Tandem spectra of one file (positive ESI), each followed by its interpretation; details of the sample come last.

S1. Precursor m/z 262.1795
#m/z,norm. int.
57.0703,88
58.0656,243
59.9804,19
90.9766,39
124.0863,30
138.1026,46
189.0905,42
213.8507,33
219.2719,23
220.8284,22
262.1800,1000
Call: The ion is C16H24NO2+. A better scan would help confirm this. Retention 709 s.
Peaks: 57.0703 C4H9+; 58.0656 C3H8N+; 189.0905 C12H13O2+; 262.1800 C16H24NO2+ (precursor)

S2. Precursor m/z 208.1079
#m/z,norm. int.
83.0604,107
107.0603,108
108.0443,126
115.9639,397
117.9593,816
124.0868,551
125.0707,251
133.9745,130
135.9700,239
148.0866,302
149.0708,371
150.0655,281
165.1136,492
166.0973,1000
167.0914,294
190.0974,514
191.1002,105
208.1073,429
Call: Likely formula C10H13N3O2 ([M+H]+, ion C10H14N3O2+). Retention 704 s.
Peaks: 83.0604 C4H7N2+; 107.0603 C6H7N2+; 108.0443 C6H6NO+; 124.0868 C6H10N3+; 125.0707 C6H9N2O+; 148.0866 C8H10N3+; 149.0708 C8H9N2O+; 150.0655 C7H8N3O+; 166.0973 C8H12N3O+; 190.0974 C10H12N3O+; 208.1073 C10H14N3O2+ (precursor)

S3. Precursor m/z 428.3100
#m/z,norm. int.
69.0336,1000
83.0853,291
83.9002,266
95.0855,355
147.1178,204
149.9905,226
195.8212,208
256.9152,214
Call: Small ions: 95.0855 C7H11+, 83.0853 C6H11+, 69.0336 C4H5O+. Retention 440 s.

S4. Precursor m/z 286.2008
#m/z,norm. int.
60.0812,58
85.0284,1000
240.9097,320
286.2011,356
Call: Tentative composition C15H28NO4+. Likely class: Fatty Acyls. Retention 205 s.
Peaks: 60.0812 C3H10N+; 85.0284 C4H5O2+; 286.2011 C15H28NO4+ (precursor)

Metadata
Source: Homo sapiens
Acquired on: Q Exactive
Material: blood plasma
Extract: methanol-water (4:1)
Sampling clock time: 5:20
Time: Visit1
Clinical group: sleep deprivation
Method: C18 positive mode Q Exactive
Title: ONR Primary - Human-Plasma
